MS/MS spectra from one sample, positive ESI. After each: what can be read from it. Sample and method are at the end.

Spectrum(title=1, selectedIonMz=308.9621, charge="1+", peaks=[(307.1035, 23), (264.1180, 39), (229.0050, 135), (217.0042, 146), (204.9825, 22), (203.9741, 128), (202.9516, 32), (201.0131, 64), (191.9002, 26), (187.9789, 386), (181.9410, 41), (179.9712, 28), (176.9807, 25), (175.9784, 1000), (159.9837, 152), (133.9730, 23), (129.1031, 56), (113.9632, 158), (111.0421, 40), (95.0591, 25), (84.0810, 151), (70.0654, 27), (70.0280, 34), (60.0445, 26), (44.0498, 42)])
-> Losses from the precursor: SO3 to 229.0050. Low-mass fragments fit 84.0810 C5H10N+. Retention 5.9 min.

Spectrum(title=2, selectedIonMz=290.1595, charge="1+", peaks=[(290.1595, 296, "C13H24NO6+ precursor"), (231.0870, 41), (213.0758, 247, "C10H13O5+ (loss of C3H11NO)"), (172.0084, 26), (144.1028, 79), (129.0545, 402, "C6H9O3+"), (103.0393, 62, "C4H7O3+"), (101.0600, 244, "C5H9O2+"), (85.0289, 1000, "C4H5O2+"), (83.0501, 38), (60.0814, 259, "C3H10N+")])
-> Tentatively the lipid CAR 6:1;O2 (C13H23NO6, [M+H]+). Retention 5.7 min.

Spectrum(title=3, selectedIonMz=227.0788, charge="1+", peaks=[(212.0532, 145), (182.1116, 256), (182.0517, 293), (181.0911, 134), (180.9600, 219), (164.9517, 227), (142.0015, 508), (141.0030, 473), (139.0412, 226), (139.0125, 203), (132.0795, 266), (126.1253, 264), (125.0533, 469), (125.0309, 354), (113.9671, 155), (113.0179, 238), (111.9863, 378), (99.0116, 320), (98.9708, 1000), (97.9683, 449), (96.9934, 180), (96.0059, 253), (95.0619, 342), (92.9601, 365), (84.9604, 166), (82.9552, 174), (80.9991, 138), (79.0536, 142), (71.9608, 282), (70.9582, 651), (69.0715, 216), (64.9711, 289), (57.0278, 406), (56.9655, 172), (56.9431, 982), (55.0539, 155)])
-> Best ion formula, uncertain: C11H12N2NaO2+. Another ion of the same compound would help confirm this. Much of the strong signal is not assigned to this ion. Retention 6.8 min.

Spectrum(title=4, selectedIonMz=166.0855, peaks=[(149.0450, 521), (149.0038, 29), (135.0302, 245), (123.0675, 22), (120.0808, 1000, "C8H10N+ (loss of CH2O2)"), (110.0344, 53), (109.0505, 108), (107.0494, 32), (103.0535, 171, "C8H7+ (loss of CH5NO2)"), (93.0695, 36), (86.0960, 20), (79.0539, 53, "C6H7+ (loss of C3H5NO2)"), (43.0296, 20), (42.0347, 22)])
-> C9H12NO2+; most likely C9H11NO2 as [M+H]+. No structure assigned. Retention 5.2 min.
Structure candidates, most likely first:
Cinnamic acid, O=C(O)C=Cc1ccccc1 as [M+NH4]+: 0.08
Phenylalanine, NC(Cc1ccccc1)C(=O)O as [M+H]+: 0.05
other: 0.87

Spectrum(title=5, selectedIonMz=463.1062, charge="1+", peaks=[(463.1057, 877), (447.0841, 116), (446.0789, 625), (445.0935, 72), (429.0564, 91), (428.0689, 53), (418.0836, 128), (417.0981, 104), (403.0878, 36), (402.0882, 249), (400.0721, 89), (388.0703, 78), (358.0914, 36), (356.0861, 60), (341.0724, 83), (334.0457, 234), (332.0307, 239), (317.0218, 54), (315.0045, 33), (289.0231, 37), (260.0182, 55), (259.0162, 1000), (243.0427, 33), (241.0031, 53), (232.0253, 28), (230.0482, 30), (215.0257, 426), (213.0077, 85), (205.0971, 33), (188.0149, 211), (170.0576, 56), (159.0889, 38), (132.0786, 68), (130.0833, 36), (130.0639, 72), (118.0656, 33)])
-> Losses from the precursor: NH3 to 446.0789, CH3NO to 418.0836. Retention 6.8 min.

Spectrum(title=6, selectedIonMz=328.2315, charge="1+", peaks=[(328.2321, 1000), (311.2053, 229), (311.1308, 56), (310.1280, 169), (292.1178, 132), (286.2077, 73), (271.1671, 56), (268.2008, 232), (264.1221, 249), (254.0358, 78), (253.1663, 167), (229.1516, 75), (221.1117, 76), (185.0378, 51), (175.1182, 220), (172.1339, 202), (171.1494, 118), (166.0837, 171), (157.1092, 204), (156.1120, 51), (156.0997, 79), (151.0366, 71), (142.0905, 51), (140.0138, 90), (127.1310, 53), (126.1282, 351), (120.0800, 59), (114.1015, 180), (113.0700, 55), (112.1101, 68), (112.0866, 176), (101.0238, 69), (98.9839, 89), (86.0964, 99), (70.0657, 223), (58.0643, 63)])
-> Losses from the precursor: NH3 to 311.2053. Low-mass fragments fit 171.1494 C9H19N2O+, 156.1120 C7H14N3O+, 126.1282 C8H16N+, 120.0800 C8H10N+, 113.0700 C5H9N2O+, 112.0866 C5H10N3+, 101.0238 C4H5O3+, 86.0964 C5H12N+, 70.0657 C4H8N+, 58.0643 C3H8N+. Retention 6.4 min.

Spectrum(title=7, selectedIonMz=260.1598, charge="1+", peaks=[(260.1588, 104, "C11H22N3O4+ precursor"), (242.1500, 136, "C11H20N3O3+ (loss of H2O)"), (242.1009, 31), (241.9514, 33), (214.1534, 341), (214.0724, 48), (213.8636, 39), (202.1176, 1000, "C8H16N3O3+ (loss of C3H6O)"), (200.1358, 45), (180.0095, 43), (169.8772, 36), (158.1284, 142, "C7H16N3O+"), (157.0744, 44), (154.9968, 38), (154.0861, 71, "C8H12NO2+"), (146.9727, 40), (141.0615, 55), (127.9831, 31), (127.0756, 210, "C7H11O2+"), (127.0335, 41), (126.0906, 82, "C7H12NO+"), (125.0567, 35), (118.0521, 54), (114.0553, 45, "C5H8NO2+"), (113.0591, 31), (99.0913, 48, "C5H11N2+"), (88.0754, 223, "C4H10NO+"), (87.0790, 35), (86.0962, 109, "C5H12N+"), (85.0643, 34), (84.0452, 45, "C4H6NO+"), (71.0611, 220, "C3H7N2+"), (70.0651, 561, "C4H8N+"), (57.0446, 77, "C2H5N2+"), (55.0198, 29), (44.0501, 36)])
-> Best ion formula, uncertain: C11H22N3O4+. Retention 5.3 min.

Spectrum(title=8, selectedIonMz=132.0446, charge="1+", peaks=[(132.0440, 733, "C8H6NO+ precursor"), (130.0660, 26), (105.0334, 214, "C7H5O+ (loss of HCN)"), (104.0500, 309, "C7H6N+ (loss of CO)"), (103.0537, 31), (91.0409, 25), (90.9776, 55), (90.9034, 371), (88.0128, 37), (86.0955, 60), (86.0472, 21), (86.0054, 73), (77.0387, 1000, "C6H5+ (loss of C2HNO)"), (75.0246, 20), (74.0603, 39), (69.0708, 28), (67.9353, 694), (62.9829, 86), (58.9319, 31), (56.9432, 21), (51.0231, 20), (46.0649, 27), (44.0504, 159), (43.0544, 54), (42.0359, 40)])
-> Best ion formula, uncertain: C8H6NO+. Retention 5.8 min.

Spectrum(title=9, selectedIonMz=247.1283, peaks=[(230.1173, 43), (201.1212, 65), (190.0598, 44), (189.1033, 41), (188.1070, 37), (184.1115, 67), (174.9452, 32), (172.8602, 150), (166.0845, 73), (156.0776, 44), (149.9909, 30), (146.9859, 31), (141.1013, 106, "C7H13N2O+"), (132.0986, 108), (130.0492, 55, "C5H8NO3+"), (130.0295, 35), (128.8698, 42), (116.9805, 31), (115.0198, 50), (114.9674, 28), (112.8781, 28), (99.9977, 39), (98.9879, 47), (98.0254, 53), (88.0392, 145, "C3H6NO2+"), (86.0963, 1000, "C5H12N+"), (85.0632, 40), (84.9597, 43), (74.0234, 191, "C2H4NO2+"), (70.0289, 188, "C3H4NO+"), (69.0706, 143, "C5H9+"), (69.0430, 39), (56.9420, 46), (46.0295, 110, "CH4NO+"), (44.0500, 159, "C2H6N+"), (43.0181, 80, "C2H3O+")])
-> C10H19N2O5+; most likely C10H18N2O5 as [M+H]+. No structure assigned. Class: Carboxylic acids and derivatives. Retention 5.9 min.
Structure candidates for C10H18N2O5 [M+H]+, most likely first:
Asp-Ile, CCC(C)C(NC(=O)C(N)CC(=O)O)C(=O)O: 0.10
beta-Aspartylleucine, CC(C)CC(NC(=O)CC(N)C(=O)O)C(=O)O: 0.08
beta-Asp-Ile, CCC(C)C(NC(=O)CC(N)C(=O)O)C(=O)O: 0.07
Leu-Asp, CC(C)CC(N)C(=O)NC(CC(=O)O)C(=O)O: 0.06
Ile-Asp, CCC(C)C(N)C(=O)NC(CC(=O)O)C(=O)O: 0.03
other: 0.66

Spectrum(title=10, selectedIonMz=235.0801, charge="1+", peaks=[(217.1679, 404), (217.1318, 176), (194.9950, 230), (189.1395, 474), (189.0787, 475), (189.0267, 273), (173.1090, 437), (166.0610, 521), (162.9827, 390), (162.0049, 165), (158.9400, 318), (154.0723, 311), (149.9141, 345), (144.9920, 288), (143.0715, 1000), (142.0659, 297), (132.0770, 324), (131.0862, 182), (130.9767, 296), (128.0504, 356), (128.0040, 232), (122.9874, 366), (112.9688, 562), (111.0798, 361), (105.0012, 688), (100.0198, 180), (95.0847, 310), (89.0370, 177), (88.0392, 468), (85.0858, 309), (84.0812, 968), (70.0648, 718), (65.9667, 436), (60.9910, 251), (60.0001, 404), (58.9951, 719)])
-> Low-mass fragments fit 88.0392 C3H6NO2+, 84.0812 C5H10N+, 70.0648 C4H8N+. Retention 6.3 min.

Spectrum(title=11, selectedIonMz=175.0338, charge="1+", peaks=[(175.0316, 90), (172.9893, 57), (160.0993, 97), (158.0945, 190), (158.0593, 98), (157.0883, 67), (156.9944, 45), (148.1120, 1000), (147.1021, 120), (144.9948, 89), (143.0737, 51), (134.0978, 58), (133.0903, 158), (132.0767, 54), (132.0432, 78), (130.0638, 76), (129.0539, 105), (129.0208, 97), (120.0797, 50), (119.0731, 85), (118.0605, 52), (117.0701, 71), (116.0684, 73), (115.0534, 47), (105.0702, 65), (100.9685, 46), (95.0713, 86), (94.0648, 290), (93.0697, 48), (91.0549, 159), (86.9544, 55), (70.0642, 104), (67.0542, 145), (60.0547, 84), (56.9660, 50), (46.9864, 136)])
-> Unknown. Retention 7.0 min.

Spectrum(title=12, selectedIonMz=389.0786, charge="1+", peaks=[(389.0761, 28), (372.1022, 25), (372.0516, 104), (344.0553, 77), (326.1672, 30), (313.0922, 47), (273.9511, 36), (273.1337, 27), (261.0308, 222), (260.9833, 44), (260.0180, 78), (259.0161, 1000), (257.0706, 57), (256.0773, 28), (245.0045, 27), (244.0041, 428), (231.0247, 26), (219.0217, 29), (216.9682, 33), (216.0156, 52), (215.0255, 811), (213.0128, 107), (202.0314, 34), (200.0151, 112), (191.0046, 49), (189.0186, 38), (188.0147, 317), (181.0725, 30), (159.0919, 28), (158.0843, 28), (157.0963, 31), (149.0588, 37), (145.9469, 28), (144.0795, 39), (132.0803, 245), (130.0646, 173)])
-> Likely iron adduct ion: FeC17H21N2O5+. Retention 6.8 min.

Spectrum(title=13, selectedIonMz=335.1251, charge="1+", peaks=[(335.1218, 372, "C16H19N2O6+ precursor"), (318.1095, 58), (317.1128, 586, "C16H17N2O5+ (loss of H2O)"), (317.0283, 27), (316.9960, 24), (299.0996, 127), (287.1045, 115), (281.0900, 62), (271.1036, 49), (271.0742, 46), (257.0912, 1000, "C14H13N2O3+ (loss of C2H6O3)"), (256.1165, 27), (255.0710, 50), (253.0933, 58), (245.1009, 47), (234.9913, 57), (234.9553, 28), (229.1034, 25), (223.0424, 37), (219.0547, 65), (219.0184, 28), (218.1145, 31), (188.0743, 24), (183.0903, 48, "C12H11N2+"), (173.0463, 30), (170.0583, 61), (165.0557, 34), (160.0956, 120, "C7H14NO3+"), (159.0893, 78), (145.0836, 45), (138.0620, 35), (134.9625, 30), (133.0838, 25), (131.0682, 54), (123.0804, 48, "C8H11O+"), (113.0592, 42, "C6H9O2+")])
-> C16H19N2O6+; most likely C16H18N2O6 as [M+H]+. No structure assigned. Retention 6.9 min.

Spectrum(title=14, selectedIonMz=351.2023, charge="1+", peaks=[(351.2026, 264, "C17H27N4O4+ precursor"), (317.1698, 30), (316.1653, 53, "C17H22N3O3+ (loss of H2O + NH3)"), (310.1345, 26), (294.1801, 96, "C15H24N3O3+ (loss of C2H3NO)"), (276.1724, 21), (267.1084, 22), (249.0965, 40), (240.1303, 25), (239.1113, 25), (230.0747, 25), (221.1059, 24), (205.0967, 67, "C11H13N2O2+"), (195.0862, 24), (178.1057, 51), (177.1021, 979, "C10H13N2O+"), (148.1160, 50), (147.1130, 1000, "C6H15N2O2+"), (147.0749, 48), (138.0672, 21), (130.0863, 707, "C6H12NO2+"), (130.0646, 33), (130.0498, 24), (129.1024, 455, "C6H13N2O+"), (120.0809, 409, "C8H10N+"), (110.0713, 303, "C5H8N3+"), (102.0558, 40), (84.0812, 464, "C5H10N+"), (84.0440, 70, "C4H6NO+"), (56.0495, 28)])
-> [M+H]+ of C17H26N4O4; a weak lead is glycylphenylalanyllysine, NCCCCC(NC(=O)C(Cc1ccccc1)NC(=O)CN)C(=O)O or something close to it. Retention 5.5 min.
Structure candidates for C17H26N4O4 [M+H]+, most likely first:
glycylphenylalanyllysine, NCCCCC(NC(=O)C(Cc1ccccc1)NC(=O)CN)C(=O)O: 0.60
other: 0.40

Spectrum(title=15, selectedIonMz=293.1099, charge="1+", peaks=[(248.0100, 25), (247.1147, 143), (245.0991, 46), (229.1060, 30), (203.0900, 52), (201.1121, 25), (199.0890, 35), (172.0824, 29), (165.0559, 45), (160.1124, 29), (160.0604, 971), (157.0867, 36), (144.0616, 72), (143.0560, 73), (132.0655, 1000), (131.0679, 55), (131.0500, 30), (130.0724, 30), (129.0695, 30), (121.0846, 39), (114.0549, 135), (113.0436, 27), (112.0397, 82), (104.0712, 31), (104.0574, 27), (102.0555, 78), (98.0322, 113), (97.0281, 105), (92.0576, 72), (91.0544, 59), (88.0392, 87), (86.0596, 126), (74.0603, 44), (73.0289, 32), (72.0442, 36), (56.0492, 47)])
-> Low-mass fragments fit 132.0655 C5H10NO3+, 114.0549 C5H8NO2+, 112.0397 C5H6NO2+, 102.0555 C4H8NO2+, 97.0281 C5H5O2+, 91.0544 C7H7+, 88.0392 C3H6NO2+, 86.0596 C4H8NO+. Retention 5.4 min.

Spectrum(title=16, selectedIonMz=471.1983, charge="1+", peaks=[(471.1997, 1000, "C22H27N6O6+ precursor"), (463.7265, 66), (453.1855, 48, "C22H25N6O5+ (loss of H2O)"), (435.1761, 78, "C22H23N6O4+ (loss of 2 H2O)"), (396.9899, 98), (396.1490, 88), (366.2620, 59), (362.0345, 96), (348.0580, 46), (347.0196, 46), (342.1521, 53), (335.1335, 95, "C15H19N4O5+"), (334.1382, 219, "C16H20N3O5+"), (325.1460, 249), (324.1429, 559, "C16H22NO6+"), (323.9694, 43), (318.1084, 57, "C15H16N3O5+"), (317.1101, 349, "C14H15N5O4+•"), (306.1336, 59), (300.1001, 50), (296.1502, 907, "C16H18N5O+"), (286.1339, 75, "C19H16N3+"), (279.1309, 53), (277.0445, 44, "C12H9N2O6+"), (267.0753, 187, "C15H11N2O3+"), (259.9540, 61), (244.9865, 47), (229.1546, 74, "C11H21N2O3+"), (217.0019, 44), (173.0560, 123), (159.0904, 329, "C10H11N2+"), (132.0980, 70), (129.0996, 51), (110.0711, 689, "C5H8N3+"), (84.0804, 78, "C5H10N+"), (83.0593, 138, "C4H7N2+")])
-> [M+H]+ of C22H26N6O6; a weak lead is NC(Cc1c[nH]c2ccccc12)C(=O)NC(Cc1cnc[nH]1)C(=O)NC(CCC(=O)O)C(=O)O or something close to it. Retention 5.9 min.
Structure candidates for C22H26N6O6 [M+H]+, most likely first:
NC(Cc1cnc[nH]1)C(=O)NC(Cc1c[nH]c2ccccc12)C(=O)NC(CCC(=O)O)C(=O)O: 0.30
NC(Cc1c[nH]c2ccccc12)C(=O)NC(Cc1cnc[nH]1)C(=O)NC(CCC(=O)O)C(=O)O: 0.20
NC(Cc1cnc[nH]1)C(=O)NC(CCC(=O)O)C(=O)NC(Cc1c[nH]c2ccccc12)C(=O)O: 0.10
NC(CCC(=O)O)C(=O)NC(Cc1cnc[nH]1)C(=O)NC(Cc1c[nH]c2ccccc12)C(=O)O: 0.03
other: 0.37

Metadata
Species: Homo sapiens
MS platform: 6545 Q-TOF LC/MS
Dataset: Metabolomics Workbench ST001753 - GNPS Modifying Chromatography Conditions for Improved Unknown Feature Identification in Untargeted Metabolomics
